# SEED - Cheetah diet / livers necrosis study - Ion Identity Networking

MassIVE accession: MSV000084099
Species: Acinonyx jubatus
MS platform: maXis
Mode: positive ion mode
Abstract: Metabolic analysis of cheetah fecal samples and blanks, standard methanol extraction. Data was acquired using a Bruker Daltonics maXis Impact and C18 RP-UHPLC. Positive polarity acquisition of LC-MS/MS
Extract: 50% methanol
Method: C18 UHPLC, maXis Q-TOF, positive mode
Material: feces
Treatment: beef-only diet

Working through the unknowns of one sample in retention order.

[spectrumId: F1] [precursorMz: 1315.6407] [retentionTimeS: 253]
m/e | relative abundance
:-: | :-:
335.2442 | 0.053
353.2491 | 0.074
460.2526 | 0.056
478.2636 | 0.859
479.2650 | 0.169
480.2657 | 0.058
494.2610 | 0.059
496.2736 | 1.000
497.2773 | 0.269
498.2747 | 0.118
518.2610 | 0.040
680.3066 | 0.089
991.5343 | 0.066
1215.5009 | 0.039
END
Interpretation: C64H103N2O22S2+; most likely C32H51NO11S as [2M+H]+. No structure assigned. Another ion of the same compound would help confirm this.

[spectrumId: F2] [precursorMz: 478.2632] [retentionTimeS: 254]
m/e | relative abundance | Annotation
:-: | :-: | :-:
126.0227 | 0.711 | C2H8NO3S+
135.1185 | 0.155 | C10H15+
147.1178 | 0.257 | C11H15+
149.1335 | 0.195 | C11H17+
161.1338 | 0.291 | C12H17+
175.1488 | 0.188 | C13H19+
177.1280 | 0.195 | C12H17O+
201.1642 | 0.619 | C15H21+
208.0654 | 0.373 | C7H14NO4S+
215.1812 | 0.445 | C16H23+
262.1129 | 0.155 | C11H20NO4S+
321.2588 | 0.258 | C24H33+
339.2693 | 0.536 | 
464.2832 | 1.000 | 
END
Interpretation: Ion formula C26H40NO5S+; adduct and structure open. Likely class: Steroids and steroid derivatives.

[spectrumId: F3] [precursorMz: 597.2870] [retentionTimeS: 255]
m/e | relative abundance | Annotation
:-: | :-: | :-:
126.0218 | 0.172 | C2H8NO3S+
148.0051 | 0.178 | 
175.1507 | 0.088 | 
201.1655 | 0.056 | C15H21+
208.0674 | 0.070 | 
215.1812 | 0.083 | C16H23+
321.2610 | 0.065 | 
339.2682 | 0.154 | 
433.2982 | 0.055 | 
464.2843 | 1.000 | 
465.2868 | 0.302 | 
486.2658 | 0.388 | 
502.2323 | 0.080 | C24H40NO6S2+ loss of C2H9NO3
504.2787 | 0.068 | 
END
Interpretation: [M+NH4]+ of C26H45NO9S2; probably taurodeoxycholic acid 3-sulfate, CC(CCC(=O)NCCS(=O)(=O)O)C1CCC2C3CCC4CC(OS(=O)(=O)O)CCC4(C)C3CC(O)C12C or a near isomer. Likely class: Steroids and steroid derivatives.
Candidates for C26H45NO9S2 [M+NH4]+, with the chance of each: 45% taurodeoxycholic acid 3-sulfate, CC(CCC(=O)NCCS(=O)(=O)O)C1CCC2C3CCC4CC(OS(=O)(=O)O)CCC4(C)C3CC(O)C12C | 21% Taurochenodeoxycholic acid 3-sulfate, CC(CCC(=O)NCCS(=O)(=O)O)C1CCC2C3C(O)CC4CC(OS(=O)(=O)O)CCC4(C)C3CCC12C | 4% Taurochenodeoxycholic acid 7-sulfate, CC(CCC(=O)NCCS(=O)(=O)O)C1CCC2C3C(OS(=O)(=O)O)CC4CC(O)CCC4(C)C3CCC12C | 30% not listed

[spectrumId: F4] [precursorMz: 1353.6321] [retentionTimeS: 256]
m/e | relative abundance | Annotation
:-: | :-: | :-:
109.0289 | 0.178 | C6H5O2+
127.0399 | 0.343 | C6H7O3+
163.0610 | 0.199 | C6H11O5+
169.0506 | 0.270 | C8H9O4+
187.0616 | 0.852 | C8H11O5+
229.0722 | 0.119 | C10H13O6+
247.0827 | 1.000 | C10H15O7+
379.1246 | 0.306 | C15H23O11+
421.3485 | 0.297 | C30H45O+
439.3584 | 0.470 | C30H47O2+
440.3610 | 0.145 | 
457.3690 | 0.421 | C30H49O3+
458.3714 | 0.136 | 
615.3907 | 0.115 | 
END
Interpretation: Best ion formula, uncertain: C63H101O31+. Likely class: Organooxygen compounds.

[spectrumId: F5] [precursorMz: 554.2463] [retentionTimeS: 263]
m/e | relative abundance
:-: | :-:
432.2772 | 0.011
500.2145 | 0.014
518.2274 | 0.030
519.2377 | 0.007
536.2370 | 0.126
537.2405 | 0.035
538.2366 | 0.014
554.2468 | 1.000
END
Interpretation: Mass differences fit H2O to 536.2370, 2 H2O to 518.2274, 3 H2O to 500.2145. Tentative formulas, best first: C23H40NO14+ 0.78. If right, neutral C23H39NO14, [M+H]+. Under C23H40NO14+: peaks explained: 536.2370 C23H38NO13+, 518.2274 C23H36NO12+, 500.2145 C23H34NO11+.

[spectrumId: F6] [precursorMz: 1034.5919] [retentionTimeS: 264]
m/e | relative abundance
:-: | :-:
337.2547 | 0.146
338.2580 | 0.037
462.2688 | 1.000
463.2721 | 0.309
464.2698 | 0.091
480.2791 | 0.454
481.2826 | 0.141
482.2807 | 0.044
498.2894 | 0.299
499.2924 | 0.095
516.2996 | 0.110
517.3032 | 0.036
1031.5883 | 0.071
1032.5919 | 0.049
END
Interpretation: C46H92N5O16S2+; most likely C23H44N2O8S as [2M+NH4]+. No structure assigned. Another ion of the same compound would help confirm this.

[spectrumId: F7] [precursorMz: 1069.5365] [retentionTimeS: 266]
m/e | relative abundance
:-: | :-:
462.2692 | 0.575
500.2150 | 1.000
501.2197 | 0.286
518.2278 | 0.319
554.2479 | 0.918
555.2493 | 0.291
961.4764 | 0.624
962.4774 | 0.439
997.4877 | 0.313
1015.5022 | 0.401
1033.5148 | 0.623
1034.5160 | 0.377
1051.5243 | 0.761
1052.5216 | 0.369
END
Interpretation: Mass differences fit H2O to 1051.5243, 2 H2O to 1033.5148, 3 H2O to 1015.5022.

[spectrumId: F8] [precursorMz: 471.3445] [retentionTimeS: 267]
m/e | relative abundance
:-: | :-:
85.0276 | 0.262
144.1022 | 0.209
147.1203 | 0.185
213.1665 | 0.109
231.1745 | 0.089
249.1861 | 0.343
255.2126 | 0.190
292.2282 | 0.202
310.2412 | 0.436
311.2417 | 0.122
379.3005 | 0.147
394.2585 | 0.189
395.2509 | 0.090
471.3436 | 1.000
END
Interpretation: Tentative formulas, best first: C25H47N2O6+ 0.33.

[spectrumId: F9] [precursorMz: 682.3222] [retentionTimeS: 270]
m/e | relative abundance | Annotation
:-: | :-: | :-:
148.0050 | 0.549 | 
395.2624 | 0.070 | 
462.2682 | 0.118 | 
464.2667 | 0.080 | 
484.2513 | 0.163 | 
485.2513 | 0.053 | 
502.2630 | 0.417 | C26H41NNaO5S+
503.2654 | 0.133 | 
520.2724 | 0.999 | C26H43NNaO6S+
521.2747 | 0.323 | 
522.2727 | 0.086 | 
557.3093 | 0.567 | 
558.3152 | 0.182 | 
682.3220 | 1.000 | C32H53NNaO11S+ (precursor)
END
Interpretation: C32H53NNaO11S+; most likely C32H53NO11S as [M+Na]+. No structure assigned. Likely class: Steroids and steroid derivatives.
Candidates for C32H53NO11S [M+Na]+, with the chance of each: 14% CC(CCC(=O)NCCS(=O)(=O)O)C1CCC2C3C(=O)CC4CC(OC5OC(CO)C(O)C(O)C5O)CCC4(C)C3CCC12C (in silico) | 4% CC(CCC(=O)NCCS(=O)(=O)O)C1CCC2C3C(OC4OC(CO)C(O)C(O)C4O)CC4CC(=O)CCC4(C)C3CCC12C (in silico) | 82% not listed

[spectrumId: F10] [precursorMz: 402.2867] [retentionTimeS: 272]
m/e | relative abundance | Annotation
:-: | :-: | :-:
81.0696 | 0.204 | C6H9+
85.0281 | 0.059 | C4H5O2+
93.0705 | 0.103 | C7H9+
95.0858 | 0.328 | C7H11+
115.9582 | 0.051 | 
121.1018 | 0.196 | C9H13+
137.1326 | 0.314 | C10H17+
144.1037 | 0.088 | C7H14NO2+
155.1448 | 0.478 | C10H19O+
163.1493 | 0.342 | C12H19+
181.1599 | 0.383 | C12H21O+
199.1702 | 0.232 | C12H23O2+
241.1806 | 0.084 | C14H25O3+
402.2868 | 1.000 | C21H40NO6+ (precursor)
END
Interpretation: C21H40NO6+; most likely C21H39NO6 as [M+H]+. No structure assigned.

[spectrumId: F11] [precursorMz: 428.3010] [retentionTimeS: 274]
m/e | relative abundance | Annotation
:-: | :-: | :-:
99.0803 | 0.109 | C6H11O+
107.0833 | 0.112 | 
109.1005 | 0.156 | C8H13+
111.0817 | 0.225 | C7H11O+
133.1012 | 0.111 | C10H13+
135.1185 | 0.345 | C10H15+
144.1016 | 0.140 | C7H14NO2+
146.0269 | 0.134 | 
147.1173 | 0.112 | C11H15+
159.1168 | 0.183 | C12H15+
189.1672 | 0.491 | 
225.1881 | 0.134 | C14H25O2+
426.2857 | 0.218 | 
428.3010 | 1.000 | C23H42NO6+ (precursor)
END
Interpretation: Best ion formula, uncertain: C23H42NO6+. This scan alone may not settle the call.

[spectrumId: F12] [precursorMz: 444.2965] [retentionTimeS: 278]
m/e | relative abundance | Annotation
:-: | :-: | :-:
85.0277 | 0.245 | C4H5O2+
97.0646 | 0.255 | C6H9O+
107.0837 | 0.067 | 
125.0601 | 0.284 | C7H9O2+
127.1118 | 0.414 | C8H15O+
135.1188 | 0.095 | C10H15+
144.1037 | 0.152 | C7H14NO2+
145.1237 | 0.328 | C8H17O2+
197.0821 | 0.075 | C10H13O4+
209.1167 | 0.078 | C12H17O3+
227.0928 | 0.326 | C11H15O5+
267.1792 | 0.066 | C12H27O6+
351.1873 | 0.069 | 
444.2970 | 1.000 | C23H42NO7+ (precursor)
END
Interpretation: Best ion formula, uncertain: C23H42NO7+.

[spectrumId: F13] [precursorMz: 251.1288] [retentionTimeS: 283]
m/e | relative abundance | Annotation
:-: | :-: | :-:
93.0317 | 0.035 | 
93.0671 | 0.035 | 
121.0296 | 0.063 | C7H5O2+
135.0439 | 0.258 | C8H7O2+
139.0384 | 0.340 | C7H7O3+
153.0556 | 0.381 | C8H9O3+ loss of C6H10O
154.0569 | 0.041 | 
191.1096 | 0.036 | 
205.1211 | 0.035 | 
209.1185 | 1.000 | C12H17O3+ loss of C2H2O
210.1222 | 0.113 | 
END
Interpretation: C14H19O4+; most likely C14H18O4 as [M+H]+. No structure assigned.

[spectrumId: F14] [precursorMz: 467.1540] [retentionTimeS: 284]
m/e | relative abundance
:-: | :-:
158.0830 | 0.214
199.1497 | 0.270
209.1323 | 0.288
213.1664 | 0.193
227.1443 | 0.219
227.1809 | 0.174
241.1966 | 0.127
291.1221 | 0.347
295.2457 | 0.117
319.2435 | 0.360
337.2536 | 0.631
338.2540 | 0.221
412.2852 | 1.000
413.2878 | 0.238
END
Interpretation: Best ion formula, uncertain: C20H28NaO11+. This scan alone may not settle the call. Some main peaks are unassigned, so the spectrum may be mixed.

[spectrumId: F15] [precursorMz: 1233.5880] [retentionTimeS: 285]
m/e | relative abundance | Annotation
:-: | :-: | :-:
109.0291 | 0.554 | C6H5O2+
127.0386 | 0.168 | C6H7O3+
139.0394 | 0.091 | C7H7O3+
141.0208 | 0.151 | 
169.0506 | 1.000 | C8H9O4+
229.0725 | 0.337 | C10H13O6+
289.0939 | 0.459 | C12H17O8+
290.0971 | 0.107 | 
421.3490 | 0.293 | C30H45O+
439.3574 | 0.346 | C30H47O2+
440.3640 | 0.096 | 
457.3687 | 0.188 | C30H49O3+
520.3087 | 0.091 | 
538.3185 | 0.105 | 
END
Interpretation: C59H93O27+; most likely C59H92O27 as [M+H]+. No structure assigned. Likely class: Organooxygen compounds.
Candidates for C59H92O27 [M+H]+, with the chance of each: 12% CC(=O)OCC1OC(OC2C(O)COC(OC3C(O)C(C)(C)CC4C5=CCC6C7(C)CCC(OC8OC(C(=O)O)C(O)C(O)C8OC8OC(CO)C(O)C(O)C8O)C(C)(CO)C7CCC6(C)C5(C)CCC43C)C2O)C(O)C(OC(C)=O)C1OC(C)=O (in silico) | 5% CC(=O)OCC1OC(OC2C(O)COC(OC3C(O)C(C)(C)CC4C5=CCC6C7(C)CCC(OC8OC(C(=O)O)C(O)C(O)C8OC8OC(CO)C(O)C(O)C8O)C(C)(CO)C7CCC6(C)C5(C)CCC43C)C2O)C(OC(C)=O)C(OC(C)=O)C1O (in silico) | 83% not listed

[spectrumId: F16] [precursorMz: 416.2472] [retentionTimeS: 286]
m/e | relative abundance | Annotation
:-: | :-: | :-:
119.0845 | 0.107 | C9H11+
125.0974 | 0.186 | C8H13O+
132.0126 | 0.583 | 
147.1171 | 0.128 | C11H15+
149.1341 | 0.112 | C11H17+
159.1174 | 0.122 | C12H15+
187.0812 | 0.260 | C9H15O2S+
188.0852 | 0.094 | 
230.1224 | 1.000 | C11H20NO2S+
231.1213 | 0.149 | C11H19O5+
259.1032 | 0.122 | C12H19O4S+
302.1434 | 0.416 | C14H24NO4S+
303.1452 | 0.105 | 
400.1839 | 0.144 | 
END
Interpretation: Best ion formula, uncertain: C21H38NO5S+. This scan alone may not settle the call.

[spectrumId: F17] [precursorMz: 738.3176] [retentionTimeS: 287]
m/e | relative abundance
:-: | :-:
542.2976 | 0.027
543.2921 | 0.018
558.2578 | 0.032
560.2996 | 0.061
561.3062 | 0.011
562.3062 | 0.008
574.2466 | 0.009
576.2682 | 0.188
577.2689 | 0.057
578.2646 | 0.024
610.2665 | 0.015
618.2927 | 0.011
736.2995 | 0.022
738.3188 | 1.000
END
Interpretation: Mass differences fit C6H10O5 to 576.2682, C6H12O6 to 558.2578. Tentative formulas, best first: C32H52NO18+ 0.44; C39H48NO13+ 0.10.

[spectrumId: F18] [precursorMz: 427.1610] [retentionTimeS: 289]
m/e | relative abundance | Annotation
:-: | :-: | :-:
85.0287 | 0.086 | C4H5O2+
113.0951 | 0.067 | C7H13O+
123.1165 | 0.067 | C9H15+
149.1331 | 0.070 | C11H17+
191.1830 | 0.066 | 
193.1207 | 0.188 | 
207.1742 | 0.100 | C14H23O+
209.1186 | 1.000 | C12H17O3+
210.1212 | 0.264 | 
225.1858 | 0.276 | 
249.1862 | 0.078 | C16H25O2+
251.1290 | 0.105 | C14H19O4+
367.1459 | 0.081 | 
393.2858 | 0.066 | 
END
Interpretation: Ion formula C20H27O10+; adduct and structure open. This scan alone may not settle the call.

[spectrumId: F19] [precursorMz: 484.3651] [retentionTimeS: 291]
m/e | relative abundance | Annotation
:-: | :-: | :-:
126.0221 | 1.000 | 
133.1027 | 0.177 | C10H13+
135.1176 | 0.222 | C10H15+
149.1337 | 0.233 | C11H17+
161.1332 | 0.225 | C12H17+
175.1502 | 0.193 | C13H19+
201.1653 | 0.610 | C15H21+
208.0658 | 0.417 | 
215.1814 | 0.364 | C16H23+
321.2596 | 0.254 | C24H33+
339.2682 | 0.574 | C24H35O+
464.2819 | 0.793 | 
465.2849 | 0.254 | 
484.3628 | 0.207 | C27H50NO6+ (precursor)
END
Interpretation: Best ion formula, uncertain: C27H50NO6+. This scan alone may not settle the call.

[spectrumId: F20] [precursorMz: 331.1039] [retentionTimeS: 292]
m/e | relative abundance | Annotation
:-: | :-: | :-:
81.0339 | 0.130 | C5H5O+
85.0284 | 1.000 | C4H5O2+
109.0295 | 0.513 | C6H5O2+
110.0299 | 0.127 | 
127.0396 | 0.658 | C6H7O3+
144.1044 | 0.130 | 
167.1444 | 0.312 | 
168.1473 | 0.212 | 
185.1540 | 0.417 | 
186.1577 | 0.256 | 
269.1747 | 0.232 | 
270.1783 | 0.257 | 
313.1560 | 0.127 | 
329.2534 | 0.147 | 
END
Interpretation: Ion formula C14H19O9+; adduct and structure open. Likely class: Carboxylic acids and derivatives. This scan alone may not settle the call.
Candidates for C14H20O10 [M+H-H2O]+, with the chance of each: 15% CC(=O)OCC1OC(O)C(OC(C)=O)C(OC(C)=O)C1OC(C)=O | 85% not listed

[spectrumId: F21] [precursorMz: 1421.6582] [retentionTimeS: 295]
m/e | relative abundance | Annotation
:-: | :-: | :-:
109.0287 | 0.378 | C6H5O2+
127.0406 | 0.075 | C6H7O3+
169.0510 | 1.000 | 
170.0534 | 0.083 | 
211.0624 | 0.122 | 
271.0831 | 0.165 | 
331.1041 | 0.563 | 
332.1061 | 0.097 | 
421.3481 | 0.133 | 
422.3553 | 0.039 | 
439.3604 | 0.210 | 
440.3622 | 0.076 | 
457.3691 | 0.171 | 
458.3752 | 0.058 | 
END
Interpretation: Best ion formula, uncertain: C70H98N10NaO16S2+. Another ion of the same compound would help confirm this.

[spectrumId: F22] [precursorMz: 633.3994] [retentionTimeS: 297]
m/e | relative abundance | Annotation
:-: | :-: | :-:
135.1177 | 0.076 | C10H15+
149.1338 | 0.074 | C11H17+
189.1651 | 0.215 | C14H21+
191.1812 | 1.000 | C14H23+
192.1842 | 0.165 | 
203.1806 | 0.704 | C15H23+
204.1842 | 0.115 | 
205.1966 | 0.179 | C15H25+
217.1958 | 0.069 | C16H25+
235.1714 | 0.092 | C15H23O2+
249.1856 | 0.295 | C16H25O2+
393.3487 | 0.089 | 
439.3588 | 0.368 | C30H47O2+
440.3595 | 0.158 | 
END
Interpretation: [M+H]+ of C36H56O9; probably Calenduloside E, CC1(C)CCC2(C(=O)O)CCC3(C)C(=CCC4C5(C)CCC(OC6OC(C(=O)O)C(O)C(O)C6O)C(C)(C)C5CCC43C)C2C1 or a near isomer. Likely class: Prenol lipids.
Candidates for C36H56O9 [M+H]+, with the chance of each: 79% Calenduloside E, CC1(C)CCC2(C(=O)O)CCC3(C)C(=CCC4C5(C)CCC(OC6OC(C(=O)O)C(O)C(O)C6O)C(C)(C)C5CCC43C)C2C1 | 4% CC1CCC2(C(=O)O)CCC3(C)C(=CCC4C5(C)CCC(OC(=O)C(O)C(O)C(O)C(O)C=O)C(C)(C)C5CCC43C)C2C1C | 17% not listed

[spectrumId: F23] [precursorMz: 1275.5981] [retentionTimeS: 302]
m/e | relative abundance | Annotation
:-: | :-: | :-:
109.0288 | 0.334 | C6H5O2+
127.0389 | 0.061 | C6H7O3+
139.0396 | 0.053 | C7H7O3+
141.0190 | 0.072 | C6H5O4+
169.0505 | 1.000 | C8H9O4+
170.0541 | 0.072 | 
211.0612 | 0.111 | C10H11O5+
271.0820 | 0.161 | C12H15O7+
331.1038 | 0.625 | C14H19O9+
332.1071 | 0.086 | 
421.3472 | 0.131 | C30H45O+
439.3578 | 0.207 | C30H47O2+
440.3609 | 0.068 | 
457.3683 | 0.134 | C30H49O3+
END
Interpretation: [M+H]+ of C61H94O28; probably Soyasaponin Af, CC(=O)OCC1OC(OC2C(O)COC(OC3C(O)C(C)(C)CC4C5=CCC6C7(C)CCC(OC8OC(C(=O)O)C(O)C(O)C8OC8OC(CO)C(O)C(O)C8O)C(C)(CO)C7CCC6(C)C5(C)CCC43C)C2O)C(OC(C)=O)C(OC(C)=O)C1OC(C)=O or a near isomer. Likely class: Organooxygen compounds.
Candidates for C61H94O28 [M+H]+, with the chance of each: 78% Soyasaponin Af, CC(=O)OCC1OC(OC2C(O)COC(OC3C(O)C(C)(C)CC4C5=CCC6C7(C)CCC(OC8OC(C(=O)O)C(O)C(O)C8OC8OC(CO)C(O)C(O)C8O)C(C)(CO)C7CCC6(C)C5(C)CCC43C)C2O)C(OC(C)=O)C(OC(C)=O)C1OC(C)=O | 22% not listed

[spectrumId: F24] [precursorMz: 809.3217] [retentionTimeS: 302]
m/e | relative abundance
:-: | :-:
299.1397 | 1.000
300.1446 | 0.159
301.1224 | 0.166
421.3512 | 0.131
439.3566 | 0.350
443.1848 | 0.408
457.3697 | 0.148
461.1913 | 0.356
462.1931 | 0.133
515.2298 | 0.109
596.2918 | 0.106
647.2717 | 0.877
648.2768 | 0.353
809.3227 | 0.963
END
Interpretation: Best ion formula, uncertain: C40H49N4O14+.

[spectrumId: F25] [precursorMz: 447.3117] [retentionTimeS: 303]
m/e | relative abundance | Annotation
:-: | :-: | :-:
97.0647 | 0.177 | C6H9O+
145.1018 | 0.318 | C11H13+
159.1194 | 0.146 | 
183.1174 | 0.153 | C14H15+
241.1591 | 0.203 | C17H21O+
267.1751 | 0.358 | 
268.1821 | 0.542 | 
269.1891 | 0.195 | C19H25O+
353.2467 | 0.172 | C24H33O2+ loss of C3H10O3
365.2849 | 0.249 | C26H37O+ loss of CH6O4
393.2802 | 0.536 | C27H37O2+ loss of 3 H2O
394.2849 | 0.180 | 
411.2901 | 1.000 | C27H39O3+ loss of 2 H2O
412.2933 | 0.287 | 
END
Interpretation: Tentatively 7alpha,12alpha-dihydroxy-3-oxocholest-4-en-27-oic acid, CC(CCCC(C)C1CCC2C3C(O)CC4=CC(=O)CCC4(C)C3CC(O)C12C)C(=O)O (C27H42O5, [M+H]+). Likely class: Steroids and steroid derivatives.
Candidates for C27H42O5 [M+H]+, with the chance of each: 59% 7alpha,12alpha-dihydroxy-3-oxocholest-4-en-27-oic acid, CC(CCCC(C)C1CCC2C3C(O)CC4=CC(=O)CCC4(C)C3CC(O)C12C)C(=O)O | 5% CC(CCC(=O)C(C)(C)O)C1CCC2C3C(O)CC4=CC(=O)CCC4(C)C3CC(O)C12C | 36% not listed

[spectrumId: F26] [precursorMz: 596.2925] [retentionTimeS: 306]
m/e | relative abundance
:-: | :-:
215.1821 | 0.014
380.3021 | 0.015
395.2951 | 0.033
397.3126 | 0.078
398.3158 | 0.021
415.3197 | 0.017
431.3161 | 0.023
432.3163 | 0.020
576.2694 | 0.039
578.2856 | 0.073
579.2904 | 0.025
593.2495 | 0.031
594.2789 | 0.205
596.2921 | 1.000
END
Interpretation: Mass differences fit H2O to 578.2856. Tentative formulas, best first: C30H48NO7P2+ 0.88. If right, neutral C30H47NO7P2, [M+H]+. Under C30H48NO7P2+: main product ions: 578.2856 C30H46NO6P2+, 431.3161 C27H43O4+, 415.3197 C27H43O3+, 215.1821 C16H23+.

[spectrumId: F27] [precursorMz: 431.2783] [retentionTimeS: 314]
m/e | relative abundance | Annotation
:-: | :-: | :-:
85.0293 | 0.091 | C4H5O2+
95.0857 | 0.039 | C7H11+
107.0863 | 0.046 | C8H11+
119.0854 | 0.039 | 
121.1022 | 0.070 | C9H13+
133.1012 | 0.072 | C10H13+
135.1146 | 0.041 | 
171.1176 | 0.060 | C13H15+
213.1633 | 0.044 | 
355.2641 | 0.047 | 
411.2278 | 0.035 | 
413.3036 | 0.053 | 
429.3013 | 0.048 | 
431.2776 | 1.000 | C24H40NaO5+ (precursor)
END
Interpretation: Ion formula C24H40NaO5+; adduct and structure open. This scan alone may not settle the call.

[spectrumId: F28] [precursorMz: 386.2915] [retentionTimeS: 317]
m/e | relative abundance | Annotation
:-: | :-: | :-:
67.0533 | 0.055 | C5H7+
81.0692 | 0.166 | C6H9+
83.0853 | 0.110 | C6H11+
85.0280 | 0.098 | C4H5O2+
95.0853 | 0.778 | C7H11+
96.0882 | 0.069 | 
97.1011 | 0.079 | C7H13+
109.1013 | 0.669 | C8H13+
110.1046 | 0.076 | 
123.1170 | 0.167 | C9H15+
144.1025 | 0.181 | C7H14NO2+
165.1649 | 0.332 | C12H21+
183.1756 | 0.368 | C12H23O+
386.2911 | 1.000 | C21H40NO5+ (precursor)
END
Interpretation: C21H40NO5+; most likely C21H39NO5 as [M+H]+. No structure assigned.

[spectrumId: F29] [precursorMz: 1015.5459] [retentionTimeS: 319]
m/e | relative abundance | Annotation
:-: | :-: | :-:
129.0551 | 0.047 | C6H9O3+
141.0195 | 0.110 | C6H5O4+
147.0658 | 0.083 | C6H11O4+
177.1649 | 0.056 | C13H21+
217.1960 | 0.095 | C16H25+
405.3534 | 0.207 | C30H45+
406.3544 | 0.085 | 
423.3632 | 1.000 | C30H47O+
424.3658 | 0.333 | 
493.3696 | 0.072 | C33H49O3+
511.3789 | 0.077 | C33H51O4+
581.3831 | 0.101 | C36H53O6+
599.3950 | 0.091 | C36H55O7+
600.3961 | 0.055 | 
END
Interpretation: C51H83O20+; most likely C51H82O20 as [M+H]+. No structure assigned.
